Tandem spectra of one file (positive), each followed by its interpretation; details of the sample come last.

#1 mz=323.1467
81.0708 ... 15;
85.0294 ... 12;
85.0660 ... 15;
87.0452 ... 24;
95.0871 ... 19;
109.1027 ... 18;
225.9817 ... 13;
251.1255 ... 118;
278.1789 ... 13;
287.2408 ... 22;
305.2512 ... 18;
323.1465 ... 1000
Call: Best ion formula, uncertain: C15H24NaO6+. (p = 0.73). RT 7.1 min.
Ranked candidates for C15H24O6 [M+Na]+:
  2-[2-(2-prop-2-enoyloxypropoxy)propoxy]propyl prop-2-enoate, C=CC(=O)OCC(C)OCC(C)OCC(C)OC(=O)C=C (0.17)
  3-[3-(3-prop-2-enoyloxypropoxy)propoxy]propyl prop-2-enoate, C=CC(=O)OCCCOCCCOCCCOC(=O)C=C (0.05)
  C=CC(=O)OCCOC(=O)CCCCCCCCC(=O)O (in silico) (0.05)
  8-oxo-8-(4-prop-2-enoyloxybutoxy)octanoic acid, C=CC(=O)OCCCCOC(=O)CCCCCCC(=O)O (0.04)
  C=CC(=O)OC(C)COCC(C)OCC(C)OC(=O)C=C (0.04)
  not listed (0.65)
Peak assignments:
  323.1465 precursor
  251.1255 C12H20NaO4+ (loss of C3H4O2)
  87.0452 C4H7O2+
  85.0660 C5H9O+
  85.0294 C4H5O2+
  81.0708 C6H9+

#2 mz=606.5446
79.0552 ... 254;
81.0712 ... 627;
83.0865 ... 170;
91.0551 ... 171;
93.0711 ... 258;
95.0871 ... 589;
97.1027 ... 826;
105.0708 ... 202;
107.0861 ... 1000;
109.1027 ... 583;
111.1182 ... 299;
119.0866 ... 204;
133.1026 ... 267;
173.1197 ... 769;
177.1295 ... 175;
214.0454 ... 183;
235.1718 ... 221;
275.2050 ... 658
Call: Fragments with one fitting formula: 119.0866 C9H11+, 107.0861 C8H11+, 105.0708 C8H9+, 91.0551 C7H7+, 83.0865 C6H11+, 79.0552 C6H7+. Often a marker: 91.0551 (benzyl or tropylium); isomers are possible. No formula scored well. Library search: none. RT 7.1 min.

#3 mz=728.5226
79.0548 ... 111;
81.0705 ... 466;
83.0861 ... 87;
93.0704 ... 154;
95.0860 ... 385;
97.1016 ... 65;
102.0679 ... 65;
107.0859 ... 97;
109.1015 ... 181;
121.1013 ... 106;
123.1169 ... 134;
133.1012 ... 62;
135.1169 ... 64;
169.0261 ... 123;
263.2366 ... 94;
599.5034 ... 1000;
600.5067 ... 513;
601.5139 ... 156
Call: Likely CCCCCC=CCC=CCCCCCCCC(=O)OCC(COP(=O)(O)OC)OC(=O)CCCCCCCC=CCC=CCCCCC or a close isomer (C40H71O8P, [M+NH4]+). (p = 0.72). RT 7.2 min.
Ranked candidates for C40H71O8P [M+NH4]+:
  CCCCCC=CCC=CCCCCCCCC(=O)OCC(COP(=O)(O)OC)OC(=O)CCCCCCCC=CCC=CCCCCC (0.72)
  CCC=CCC=CCC=CCCCCCCCCCC(=O)OC(COC(=O)CCCCCCCC=CCCCCCC)COP(=O)(O)OC (0.03)
  not listed (0.25)
Peak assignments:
  599.5034 C39H67O4+
  263.2366 C18H31O+
  169.0261 C4H10O5P+
  135.1169 C10H15+
  133.1012 C10H13+
  123.1169 C9H15+
  121.1013 C9H13+
  109.1015 C8H13+
  107.0859 C8H11+
  97.1016 C7H13+
  95.0860 C7H11+
  93.0704 C7H9+
  83.0861 C6H11+
  81.0705 C6H9+
  79.0548 C6H7+

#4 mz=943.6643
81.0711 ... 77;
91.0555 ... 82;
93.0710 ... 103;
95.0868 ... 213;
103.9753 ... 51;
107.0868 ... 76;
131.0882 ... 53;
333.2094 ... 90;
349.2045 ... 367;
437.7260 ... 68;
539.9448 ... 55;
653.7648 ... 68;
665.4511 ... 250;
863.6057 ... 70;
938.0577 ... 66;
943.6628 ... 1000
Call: Best ion formula, uncertain: C52H96O12P+. RT 7.1 min.

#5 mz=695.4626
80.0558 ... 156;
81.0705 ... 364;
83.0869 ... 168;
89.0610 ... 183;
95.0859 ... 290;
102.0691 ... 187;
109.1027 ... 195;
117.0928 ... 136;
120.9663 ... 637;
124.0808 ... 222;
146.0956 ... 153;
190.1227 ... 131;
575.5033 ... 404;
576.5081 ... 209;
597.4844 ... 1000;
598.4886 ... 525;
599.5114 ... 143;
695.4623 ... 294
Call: Best ion formula, uncertain: C37H69NaO8P+. This scan alone may not settle the call. RT 7.0 min.

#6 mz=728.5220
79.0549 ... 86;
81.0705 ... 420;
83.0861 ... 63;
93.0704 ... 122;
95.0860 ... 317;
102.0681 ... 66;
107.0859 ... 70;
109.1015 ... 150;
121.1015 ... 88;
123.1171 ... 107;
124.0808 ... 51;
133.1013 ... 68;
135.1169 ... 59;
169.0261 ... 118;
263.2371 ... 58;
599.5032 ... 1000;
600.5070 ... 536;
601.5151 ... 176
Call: Likely CCCCCC=CCC=CCCCCCCCC(=O)OCC(COP(=O)(O)OC)OC(=O)CCCCCCCC=CCC=CCCCCC or a close isomer (C40H71O8P, [M+NH4]+). (p = 0.72). RT 7.1 min.
Ranked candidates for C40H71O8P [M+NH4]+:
  CCCCCC=CCC=CCCCCCCCC(=O)OCC(COP(=O)(O)OC)OC(=O)CCCCCCCC=CCC=CCCCCC (0.72)
  CCC=CCC=CCC=CCCCCCCCCCC(=O)OC(COC(=O)CCCCCCCC=CCCCCCC)COP(=O)(O)OC (0.03)
  not listed (0.25)
Peak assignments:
  599.5032 C39H67O4+
  263.2371 C18H31O+
  169.0261 C4H10O5P+
  135.1169 C10H15+
  133.1013 C10H13+
  123.1171 C9H15+
  121.1015 C9H13+
  109.1015 C8H13+
  107.0859 C8H11+
  95.0860 C7H11+
  93.0704 C7H9+
  83.0861 C6H11+
  81.0705 C6H9+
  79.0549 C6H7+

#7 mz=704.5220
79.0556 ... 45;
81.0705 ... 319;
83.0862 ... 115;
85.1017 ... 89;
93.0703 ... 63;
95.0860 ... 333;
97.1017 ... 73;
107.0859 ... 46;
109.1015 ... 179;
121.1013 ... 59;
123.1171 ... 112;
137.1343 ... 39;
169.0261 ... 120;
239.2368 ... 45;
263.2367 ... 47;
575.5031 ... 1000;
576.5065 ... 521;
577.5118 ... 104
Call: [M+NH4]+ of C38H71O8P; a weak lead is CCCCC=CCC=CCCCCCCCC(=O)OC(COC(=O)CCCCCCCCCCCCCCCC)COP(=O)(O)OC or something close to it. Class: Glycerophospholipids. (p = 0.52). RT 7.2 min.
Ranked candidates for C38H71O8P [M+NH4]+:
  CCCCCC=CCC=CCCCCCCCC(=O)OC(COC(=O)CCCCCCCCCCCCCCC)COP(=O)(O)OC (0.30)
  CCCCC=CCC=CCCCCCCCC(=O)OC(COC(=O)CCCCCCCCCCCCCCCC)COP(=O)(O)OC (0.04)
  not listed (0.66)
Peak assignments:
  575.5031 C37H67O4+
  263.2367 C18H31O+
  239.2368 C16H31O+
  169.0261 C4H10O5P+
  123.1171 C9H15+
  121.1013 C9H13+
  109.1015 C8H13+
  107.0859 C8H11+
  97.1017 C7H13+
  95.0860 C7H11+
  93.0703 C7H9+
  85.1017 C6H13+
  83.0862 C6H11+
  81.0705 C6H9+

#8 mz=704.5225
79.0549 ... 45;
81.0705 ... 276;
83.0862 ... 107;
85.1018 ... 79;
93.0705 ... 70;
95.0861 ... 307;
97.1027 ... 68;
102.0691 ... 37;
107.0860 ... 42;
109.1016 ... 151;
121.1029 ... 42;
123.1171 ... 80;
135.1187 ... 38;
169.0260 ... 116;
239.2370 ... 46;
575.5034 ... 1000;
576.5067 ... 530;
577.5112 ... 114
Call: Ion C38H75NO8P+, likely [M+NH4]+ of C38H71O8P; structure open. Class: Glycerophospholipids. (p = 0.97). RT 7.1 min.
Ranked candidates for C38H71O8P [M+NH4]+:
  CCCCCC=CCC=CCCCCCCCC(=O)OC(COC(=O)CCCCCCCCCCCCCCC)COP(=O)(O)OC (0.30)
  CCCCCC=CCC=CCCCCCCCC(=O)OCC(COP(=O)(O)OC)OC(=O)CCCCCCCCCCCCCCC (in silico) (0.04)
  not listed (0.66)
Peak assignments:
  575.5034 C37H67O4+
  239.2370 C16H31O+
  169.0260 C4H10O5P+
  123.1171 C9H15+
  109.1016 C8H13+
  107.0860 C8H11+
  95.0861 C7H11+
  93.0705 C7H9+
  85.1018 C6H13+
  83.0862 C6H11+
  81.0705 C6H9+
  79.0549 C6H7+

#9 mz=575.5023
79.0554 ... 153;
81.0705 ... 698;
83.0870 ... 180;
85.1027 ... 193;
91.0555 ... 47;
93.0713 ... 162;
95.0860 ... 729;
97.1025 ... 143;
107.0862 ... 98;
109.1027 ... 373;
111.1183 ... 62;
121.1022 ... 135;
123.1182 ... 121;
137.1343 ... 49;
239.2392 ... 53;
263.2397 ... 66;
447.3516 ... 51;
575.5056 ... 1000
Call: Fragments with one fitting formula: 121.1022 C9H13+, 107.0862 C8H11+, 95.0860 C7H11+, 81.0705 C6H9+. No formula scored well. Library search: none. RT 7.1 min.

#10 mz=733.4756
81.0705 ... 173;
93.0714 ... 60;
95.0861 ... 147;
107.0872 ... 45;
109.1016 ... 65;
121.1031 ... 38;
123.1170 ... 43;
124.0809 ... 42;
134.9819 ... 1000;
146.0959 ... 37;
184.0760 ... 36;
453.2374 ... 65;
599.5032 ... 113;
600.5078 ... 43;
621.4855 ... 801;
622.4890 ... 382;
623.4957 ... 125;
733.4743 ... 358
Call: [M+Na]+ of C40H71O8P; a weak lead is CCCCCC=CCC=CCCCCCCCC(=O)OCC(COP(=O)(O)OC)OC(=O)CCCCCCCC=CCC=CCCCCC or something close to it. This scan alone may not settle the call. (p = 0.58). RT 7.1 min.
Ranked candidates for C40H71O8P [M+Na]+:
  CCCCCC=CCC=CCCCCCCCC(=O)OCC(COP(=O)(O)OC)OC(=O)CCCCCCCC=CCC=CCCCCC (0.58)
  CCC=CCC=CCC=CCCCCCCCCCC(=O)OC(COC(=O)CCCCCCCC=CCCCCCC)COP(=O)(O)OC (0.03)
  not listed (0.39)
Peak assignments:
  733.4743 precursor
  453.2374 C22H39NaO6P+
  134.9819 CH5NaO4P+
  123.1170 C9H15+
  109.1016 C8H13+
  95.0861 C7H11+
  81.0705 C6H9+

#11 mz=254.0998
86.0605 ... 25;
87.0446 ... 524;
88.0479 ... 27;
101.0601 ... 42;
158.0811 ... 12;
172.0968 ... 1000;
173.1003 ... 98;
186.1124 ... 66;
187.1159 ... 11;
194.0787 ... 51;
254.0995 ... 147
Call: Tentatively 2-[acetyl(2-acetyloxyethyl)amino]ethyl acetate, CC(=O)OCCN(CCOC(C)=O)C(C)=O (C10H17NO5, [M+Na]+). Class: Carboxylic acids and derivatives. (p = 0.65). RT 7.2 min.
Ranked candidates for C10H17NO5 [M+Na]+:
  2-[acetyl(2-acetyloxyethyl)amino]ethyl acetate, CC(=O)OCCN(CCOC(C)=O)C(C)=O (0.65)
  not listed (0.35)
Peak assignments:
  254.0995 precursor
  194.0787 C8H13NNaO3+ (loss of C2H4O2)
  186.1124 C9H16NO3+ (loss of CHNaO2)
  172.0968 C8H14NO3+ (loss of C2H3NaO2)
  101.0601 C5H9O2+
  87.0446 C4H7O2+

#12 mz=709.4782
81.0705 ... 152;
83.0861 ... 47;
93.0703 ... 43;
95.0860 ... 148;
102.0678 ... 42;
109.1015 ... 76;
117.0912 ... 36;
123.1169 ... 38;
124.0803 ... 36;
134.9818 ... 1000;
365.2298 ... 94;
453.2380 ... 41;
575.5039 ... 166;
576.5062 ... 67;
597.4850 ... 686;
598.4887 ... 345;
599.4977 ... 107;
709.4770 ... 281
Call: [M+Na]+ of C38H71O8P; a weak lead is CCCCCC=CCC=CCCCCCCCCCC(=O)OC(COC(=O)CCCCCCCCCCCCC)COP(=O)(O)OC or something close to it. Class: Glycerophospholipids. (p = 0.52). RT 7.1 min.
Ranked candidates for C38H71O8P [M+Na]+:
  CCCCCC=CCC=CCCCCCCCC(=O)OC(COC(=O)CCCCCCCCCCCCCCC)COP(=O)(O)OC (0.21)
  CCCC=CCC=CCCCCCCCC(=O)OC(COC(=O)CCCCCCCCCCCCCCCCC)COP(=O)(O)OC (0.04)
  CCCCCC=CCC=CCCCCCCCCCC(=O)OC(COC(=O)CCCCCCCCCCCCC)COP(=O)(O)OC (0.03)
  CCCCCCC=CCC=CCCCCCCCC(=O)OC(COC(=O)CCCCCCCCCCCCCC)COP(=O)(O)OC (0.03)
  not listed (0.69)
Peak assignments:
  709.4770 precursor
  453.2380 C22H39NaO6P+
  365.2298 C19H34NaO5+
  134.9818 CH5NaO4P+
  109.1015 C8H13+
  95.0860 C7H11+
  93.0703 C7H9+
  83.0861 C6H11+
  81.0705 C6H9+

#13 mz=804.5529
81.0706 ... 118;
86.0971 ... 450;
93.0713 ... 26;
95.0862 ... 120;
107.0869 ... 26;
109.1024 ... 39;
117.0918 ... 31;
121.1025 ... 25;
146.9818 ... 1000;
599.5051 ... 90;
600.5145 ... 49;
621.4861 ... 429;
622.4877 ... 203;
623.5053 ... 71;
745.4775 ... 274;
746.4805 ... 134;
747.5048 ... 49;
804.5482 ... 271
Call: Tentatively the lipid PC 36:4 (C44H80NO8P, [M+Na]+). (p = 0.59). RT 7.2 min.
Peak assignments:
  804.5482 precursor
  745.4775 C41H71NaO8P+ (loss of C3H9N)
  146.9818 C2H5NaO4P+
  95.0862 C7H11+
  86.0971 C5H12N+
  81.0706 C6H9+

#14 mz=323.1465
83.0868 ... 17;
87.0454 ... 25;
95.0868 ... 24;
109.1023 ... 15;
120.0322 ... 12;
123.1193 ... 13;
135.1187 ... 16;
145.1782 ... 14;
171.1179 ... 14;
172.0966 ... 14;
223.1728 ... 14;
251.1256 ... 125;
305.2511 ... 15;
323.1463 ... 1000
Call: Best ion formula, uncertain: C15H24NaO6+. (p = 0.69). RT 7.0 min.
Ranked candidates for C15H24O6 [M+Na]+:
  2-[2-(2-prop-2-enoyloxypropoxy)propoxy]propyl prop-2-enoate, C=CC(=O)OCC(C)OCC(C)OCC(C)OC(=O)C=C (0.24)
  not listed (0.76)
Peak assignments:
  323.1463 precursor
  251.1256 C12H20NaO4+ (loss of C3H4O2)
  171.1179 C13H15+
  109.1023 C8H13+
  95.0868 C7H11+

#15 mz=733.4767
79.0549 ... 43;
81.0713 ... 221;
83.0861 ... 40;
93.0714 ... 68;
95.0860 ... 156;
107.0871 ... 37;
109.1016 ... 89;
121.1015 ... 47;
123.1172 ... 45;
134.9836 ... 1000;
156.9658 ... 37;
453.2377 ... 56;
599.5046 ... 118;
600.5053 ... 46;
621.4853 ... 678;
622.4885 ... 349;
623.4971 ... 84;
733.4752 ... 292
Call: Best ion formula, uncertain: C40H71NaO8P+. This scan alone may not settle the call. (p = 0.74). RT 7.2 min.
Peak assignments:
  733.4752 precursor
  453.2377 C22H39NaO6P+
  123.1172 C9H15+
  121.1015 C9H13+
  109.1016 C8H13+
  95.0860 C7H11+
  83.0861 C6H11+
  79.0549 C6H7+

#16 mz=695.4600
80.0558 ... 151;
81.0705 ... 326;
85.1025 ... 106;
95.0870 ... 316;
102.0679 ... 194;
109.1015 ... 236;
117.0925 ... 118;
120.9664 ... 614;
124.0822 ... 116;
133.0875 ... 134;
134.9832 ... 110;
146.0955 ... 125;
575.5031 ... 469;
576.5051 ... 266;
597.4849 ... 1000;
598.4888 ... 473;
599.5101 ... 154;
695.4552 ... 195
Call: Ion C37H69NaO8P+, likely [M+Na]+ of C37H69O8P; structure open. RT 7.2 min.

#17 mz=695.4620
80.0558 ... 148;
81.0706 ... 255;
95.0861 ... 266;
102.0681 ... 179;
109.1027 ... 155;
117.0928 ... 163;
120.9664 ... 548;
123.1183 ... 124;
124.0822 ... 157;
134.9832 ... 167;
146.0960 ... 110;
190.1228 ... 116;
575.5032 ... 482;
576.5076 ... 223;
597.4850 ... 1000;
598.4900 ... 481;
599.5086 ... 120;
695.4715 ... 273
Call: Ion C37H69NaO8P+, likely [M+Na]+ of C37H69O8P; structure open. RT 7.1 min.

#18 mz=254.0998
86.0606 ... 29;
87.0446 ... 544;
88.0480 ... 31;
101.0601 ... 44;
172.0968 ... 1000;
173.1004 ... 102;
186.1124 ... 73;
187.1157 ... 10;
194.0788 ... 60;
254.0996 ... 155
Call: Tentatively 2-[acetyl(2-acetyloxyethyl)amino]ethyl acetate, CC(=O)OCCN(CCOC(C)=O)C(C)=O (C10H17NO5, [M+Na]+). Class: Carboxylic acids and derivatives. (p = 0.65). RT 7.1 min.
Ranked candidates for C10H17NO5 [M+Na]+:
  2-[acetyl(2-acetyloxyethyl)amino]ethyl acetate, CC(=O)OCCN(CCOC(C)=O)C(C)=O (0.65)
  not listed (0.35)
Peak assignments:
  254.0996 precursor
  194.0788 C8H13NNaO3+ (loss of C2H4O2)
  186.1124 C9H16NO3+ (loss of CHNaO2)
  172.0968 C8H14NO3+ (loss of C2H3NaO2)
  101.0601 C5H9O2+
  87.0446 C4H7O2+

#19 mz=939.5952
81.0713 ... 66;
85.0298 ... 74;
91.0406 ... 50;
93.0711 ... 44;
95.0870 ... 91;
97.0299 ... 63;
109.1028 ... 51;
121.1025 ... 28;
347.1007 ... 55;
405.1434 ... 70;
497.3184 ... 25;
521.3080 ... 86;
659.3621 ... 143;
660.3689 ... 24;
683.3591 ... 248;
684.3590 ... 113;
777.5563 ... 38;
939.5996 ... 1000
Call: Best ion formula, uncertain: C51H88O13P+. This scan alone may not settle the call. RT 7.1 min.

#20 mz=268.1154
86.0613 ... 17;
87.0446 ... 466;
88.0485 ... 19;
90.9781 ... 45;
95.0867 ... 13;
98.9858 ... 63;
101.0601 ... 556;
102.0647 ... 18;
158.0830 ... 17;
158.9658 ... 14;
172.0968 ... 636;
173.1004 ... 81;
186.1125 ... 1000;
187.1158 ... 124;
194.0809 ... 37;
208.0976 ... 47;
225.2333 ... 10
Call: Ion C11H19NNaO5+, likely [M+Na]+ of C11H19NO5; structure open. Class: Carboxylic acids and derivatives. This ion alone may not settle the call. (p = 0.83). RT 7.2 min.
Peak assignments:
  208.0976 C11H14NO3+ (loss of H5NaO2)
  186.1125 C9H16NO3+ (loss of C2H3NaO2)
  172.0968 C8H14NO3+ (loss of C3H5NaO2)
  101.0601 C5H9O2+
  87.0446 C4H7O2+

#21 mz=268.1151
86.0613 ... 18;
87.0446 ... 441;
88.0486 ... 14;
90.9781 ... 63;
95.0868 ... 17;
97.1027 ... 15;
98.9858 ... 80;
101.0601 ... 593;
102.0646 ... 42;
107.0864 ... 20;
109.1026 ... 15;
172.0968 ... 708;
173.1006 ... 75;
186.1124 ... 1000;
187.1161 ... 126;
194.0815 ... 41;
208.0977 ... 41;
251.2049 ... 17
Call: Ion C11H19NNaO5+, likely [M+Na]+ of C11H19NO5; structure open. Class: Carboxylic acids and derivatives. This ion alone may not settle the call. (p = 0.82). RT 7.1 min.
Peak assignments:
  208.0977 C11H14NO3+ (loss of H5NaO2)
  194.0815 C10H12NO3+ (loss of CH7NaO2)
  186.1124 C9H16NO3+ (loss of C2H3NaO2)
  172.0968 C8H14NO3+ (loss of C3H5NaO2)
  101.0601 C5H9O2+
  87.0446 C4H7O2+

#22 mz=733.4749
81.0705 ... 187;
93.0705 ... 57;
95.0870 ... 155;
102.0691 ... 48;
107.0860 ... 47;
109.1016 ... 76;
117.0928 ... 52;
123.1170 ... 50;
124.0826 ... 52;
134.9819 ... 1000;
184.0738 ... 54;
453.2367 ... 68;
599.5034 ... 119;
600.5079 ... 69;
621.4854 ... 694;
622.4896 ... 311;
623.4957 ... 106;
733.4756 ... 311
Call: [M+Na]+ of C40H71O8P; a weak lead is CCCCCC=CCC=CCCCCCCCC(=O)OCC(COP(=O)(O)OC)OC(=O)CCCCCCCC=CCC=CCCCCC or something close to it. This scan alone may not settle the call. (p = 0.58). RT 7.0 min.
Ranked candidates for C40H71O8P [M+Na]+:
  CCCCCC=CCC=CCCCCCCCC(=O)OCC(COP(=O)(O)OC)OC(=O)CCCCCCCC=CCC=CCCCCC (0.58)
  CCC=CCC=CCC=CCCCCCCCCCC(=O)OC(COC(=O)CCCCCCCC=CCCCCCC)COP(=O)(O)OC (0.03)
  not listed (0.39)
Peak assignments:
  733.4756 precursor
  134.9819 CH5NaO4P+
  123.1170 C9H15+
  109.1016 C8H13+
  107.0860 C8H11+
  93.0705 C7H9+
  81.0705 C6H9+

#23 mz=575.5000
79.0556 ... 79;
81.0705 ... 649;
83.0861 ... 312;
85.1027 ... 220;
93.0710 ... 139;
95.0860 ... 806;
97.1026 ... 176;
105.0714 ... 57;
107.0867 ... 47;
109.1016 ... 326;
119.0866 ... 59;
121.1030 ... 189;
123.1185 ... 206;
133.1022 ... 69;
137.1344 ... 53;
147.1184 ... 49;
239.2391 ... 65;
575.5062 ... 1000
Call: Fragments with one fitting formula: 133.1022 C10H13+, 119.0866 C9H11+, 109.1016 C8H13+, 95.0860 C7H11+, 83.0861 C6H11+, 81.0705 C6H9+. Tentative formulas, best first: C32H67N2O6+ (47% of fragment height). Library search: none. RT 7.2 min.

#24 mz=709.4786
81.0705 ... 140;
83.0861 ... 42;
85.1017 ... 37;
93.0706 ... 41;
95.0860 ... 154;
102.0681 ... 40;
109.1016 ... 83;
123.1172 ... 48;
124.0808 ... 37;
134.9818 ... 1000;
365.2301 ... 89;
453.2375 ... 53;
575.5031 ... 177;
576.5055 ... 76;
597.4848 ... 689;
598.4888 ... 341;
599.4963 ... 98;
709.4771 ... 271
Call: [M+Na]+ of C38H71O8P; a weak lead is CCCCCC=CCC=CCCCCCCCCCC(=O)OC(COC(=O)CCCCCCCCCCCCC)COP(=O)(O)OC or something close to it. Class: Glycerophospholipids. (p = 0.52). RT 7.2 min.
Ranked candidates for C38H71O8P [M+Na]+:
  CCCCCC=CCC=CCCCCCCCC(=O)OC(COC(=O)CCCCCCCCCCCCCCC)COP(=O)(O)OC (0.21)
  CCCC=CCC=CCCCCCCCC(=O)OC(COC(=O)CCCCCCCCCCCCCCCCC)COP(=O)(O)OC (0.04)
  CCCCCC=CCC=CCCCCCCCCCC(=O)OC(COC(=O)CCCCCCCCCCCCC)COP(=O)(O)OC (0.03)
  CCCCCCC=CCC=CCCCCCCCC(=O)OC(COC(=O)CCCCCCCCCCCCCC)COP(=O)(O)OC (0.03)
  not listed (0.69)
Peak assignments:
  709.4771 precursor
  453.2375 C22H39NaO6P+
  365.2301 C19H34NaO5+
  134.9818 CH5NaO4P+
  123.1172 C9H15+
  109.1016 C8H13+
  95.0860 C7H11+
  93.0706 C7H9+
  83.0861 C6H11+
  81.0705 C6H9+

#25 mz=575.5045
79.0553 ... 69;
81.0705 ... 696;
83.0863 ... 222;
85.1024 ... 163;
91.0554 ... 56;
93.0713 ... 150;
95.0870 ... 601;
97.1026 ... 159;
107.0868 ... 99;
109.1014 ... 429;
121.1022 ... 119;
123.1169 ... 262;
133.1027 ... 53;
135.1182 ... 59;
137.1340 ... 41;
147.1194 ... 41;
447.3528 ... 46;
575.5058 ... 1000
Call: Fragments with one fitting formula: 123.1169 C9H15+, 121.1022 C9H13+, 109.1014 C8H13+, 83.0863 C6H11+, 81.0705 C6H9+, 79.0553 C6H7+. No formula scored well. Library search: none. RT 7.0 min.

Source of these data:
Organism or sample type: Zea mays
Acquired on: Q-Exactive
Study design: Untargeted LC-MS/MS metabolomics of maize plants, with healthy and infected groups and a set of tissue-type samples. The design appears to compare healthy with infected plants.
Health: healthy
Method: Q-Exactive LC-MS/MS
Dataset: 3D-Maize I
Repository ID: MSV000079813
